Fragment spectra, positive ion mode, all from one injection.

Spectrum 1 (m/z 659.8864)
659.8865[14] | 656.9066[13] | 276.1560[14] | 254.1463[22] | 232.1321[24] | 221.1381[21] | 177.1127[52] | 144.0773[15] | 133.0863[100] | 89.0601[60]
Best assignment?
Fragments with one fitting formula: 144.0773 C5H10N3O2+, 89.0601 C4H9O2+. Commonly read as 89.0601 (polyethylene glycol unit), though other structures fit. No formula scored well. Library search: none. It comes off at 221 s.

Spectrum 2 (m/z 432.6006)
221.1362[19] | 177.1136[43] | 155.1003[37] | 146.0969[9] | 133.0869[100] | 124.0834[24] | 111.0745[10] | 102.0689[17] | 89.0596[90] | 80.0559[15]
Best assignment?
Fragments with one fitting formula: 146.0969 C10H12N+, 89.0596 C4H9O2+. Commonly read as 89.0596 (polyethylene glycol unit), though other structures fit. No formula scored well. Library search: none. It comes off at 222 s.

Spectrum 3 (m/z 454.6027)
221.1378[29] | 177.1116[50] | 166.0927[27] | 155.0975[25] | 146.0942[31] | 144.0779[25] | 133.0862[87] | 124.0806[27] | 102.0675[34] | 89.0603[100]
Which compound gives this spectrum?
Fragments with one fitting formula: 89.0603 C4H9O2+. Commonly read as 89.0603 (polyethylene glycol unit), though other structures fit. No formula scored well. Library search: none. It comes off at 222 s.

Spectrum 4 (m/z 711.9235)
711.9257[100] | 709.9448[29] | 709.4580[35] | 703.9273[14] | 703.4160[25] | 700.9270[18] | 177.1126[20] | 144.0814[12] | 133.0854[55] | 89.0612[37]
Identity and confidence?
Fragments with one fitting formula: 144.0814 C10H10N+. No formula scored well. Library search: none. It comes off at 224 s.

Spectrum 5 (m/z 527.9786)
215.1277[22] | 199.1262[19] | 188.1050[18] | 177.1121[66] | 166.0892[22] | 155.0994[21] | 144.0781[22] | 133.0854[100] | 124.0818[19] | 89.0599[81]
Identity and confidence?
Fragments with one fitting formula: 89.0599 C4H9O2+. Commonly read as 89.0599 (polyethylene glycol unit), though other structures fit. No formula scored well. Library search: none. It comes off at 230 s.

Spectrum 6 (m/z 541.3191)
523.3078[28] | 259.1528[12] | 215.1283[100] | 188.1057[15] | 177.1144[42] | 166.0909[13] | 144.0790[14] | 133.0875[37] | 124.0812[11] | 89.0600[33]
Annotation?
Ion formula probably C32H45O7+. A better scan would help confirm this. Confidence 0.70. It comes off at 230 s.
Assigned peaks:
  215.1283 = C11H19O4+
  523.3078 = C32H43O6+

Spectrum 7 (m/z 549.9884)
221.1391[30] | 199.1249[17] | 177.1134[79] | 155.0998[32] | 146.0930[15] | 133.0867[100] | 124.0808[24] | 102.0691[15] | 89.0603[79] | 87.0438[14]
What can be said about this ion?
Fragments with one fitting formula: 146.0930 C5H12N3O2+, 89.0603 C4H9O2+, 87.0438 C4H7O2+. Commonly read as 89.0603 (polyethylene glycol unit), though other structures fit. No formula scored well. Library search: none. It comes off at 232 s.

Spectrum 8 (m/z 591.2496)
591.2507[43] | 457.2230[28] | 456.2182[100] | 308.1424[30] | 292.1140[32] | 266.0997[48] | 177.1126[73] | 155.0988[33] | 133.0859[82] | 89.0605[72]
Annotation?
Ion C33H36FN2O7+, likely [M+H]+ of C33H35FN2O7; structure open. A better scan would help confirm this. Confidence 0.85. It comes off at 236 s.
Assigned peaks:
  155.0988 = C8H12FN2+
  266.0997 = C17H13FNO+
  591.2507 = C33H36FN2O7+ (precursor)

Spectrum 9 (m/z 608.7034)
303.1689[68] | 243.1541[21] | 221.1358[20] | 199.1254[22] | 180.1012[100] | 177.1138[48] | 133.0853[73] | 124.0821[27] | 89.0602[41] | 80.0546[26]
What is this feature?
Fragments with one fitting formula: 89.0602 C4H9O2+. Commonly read as 89.0602 (polyethylene glycol unit), though other structures fit. No formula scored well. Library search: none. It comes off at 237 s.

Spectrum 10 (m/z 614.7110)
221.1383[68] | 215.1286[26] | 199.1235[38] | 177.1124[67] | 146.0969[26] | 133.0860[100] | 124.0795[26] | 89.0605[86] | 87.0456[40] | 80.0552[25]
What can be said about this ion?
Fragments with one fitting formula: 146.0969 C10H12N+, 89.0605 C4H9O2+. Commonly read as 89.0605 (polyethylene glycol unit), though other structures fit. No formula scored well. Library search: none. It comes off at 237 s.

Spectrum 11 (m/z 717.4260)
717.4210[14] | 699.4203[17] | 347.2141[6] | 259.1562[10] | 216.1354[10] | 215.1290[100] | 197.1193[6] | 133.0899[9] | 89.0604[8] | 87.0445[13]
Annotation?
Ion C33H65O16+, likely [M+H]+ of C33H64O16; structure open. A better scan would help confirm this. Confidence 0.86. It comes off at 239 s.
Ranked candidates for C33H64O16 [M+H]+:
  O=C(O)CCCCCCCC(=O)OCCOCCOCCOCCOCCOCCOCCOCCOCCOCCOCCOCCO (in silico) (0.17)
  something else (0.83)
Assigned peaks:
  87.0445 = C4H7O2+
  89.0604 = C4H9O2+
  215.1290 = C11H19O4+
  699.4203 = C33H63O15+
  717.4210 = C33H65O16+ (precursor)

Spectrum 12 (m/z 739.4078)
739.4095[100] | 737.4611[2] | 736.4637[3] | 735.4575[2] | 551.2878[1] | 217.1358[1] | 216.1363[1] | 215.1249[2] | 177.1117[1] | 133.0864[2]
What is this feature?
Composition C33H64NaO16+; not identified further. Another ion of the same compound would help confirm this. It comes off at 240 s.

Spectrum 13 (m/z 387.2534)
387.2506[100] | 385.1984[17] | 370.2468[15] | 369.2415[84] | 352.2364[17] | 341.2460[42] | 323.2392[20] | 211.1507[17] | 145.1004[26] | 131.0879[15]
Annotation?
Mass differences fit CH2O2 + H2O to 323.2392. No formula scored well. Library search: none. It comes off at 243 s.

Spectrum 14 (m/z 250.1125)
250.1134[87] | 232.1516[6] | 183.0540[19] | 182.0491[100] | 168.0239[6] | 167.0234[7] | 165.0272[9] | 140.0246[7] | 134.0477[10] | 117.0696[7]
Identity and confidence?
Ion formula probably C11H16N5S+. May be an in-source fragment. It comes off at 243 s.

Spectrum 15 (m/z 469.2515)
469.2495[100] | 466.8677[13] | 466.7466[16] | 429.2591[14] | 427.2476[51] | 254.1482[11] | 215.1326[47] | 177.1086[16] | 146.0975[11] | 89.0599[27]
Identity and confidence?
Fragments with one fitting formula: 146.0975 C10H12N+, 89.0599 C4H9O2+. Commonly read as 89.0599 (polyethylene glycol unit), though other structures fit. No formula scored well. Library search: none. It comes off at 247 s.

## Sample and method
Sample origin: Homo sapiens
Instrument: maXis impact HD
Method: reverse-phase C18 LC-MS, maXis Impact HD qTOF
Extract: 90% ethanol-water
Material: stool (fecal swab)
Project: American Gut Phase 1 - Metabolomics
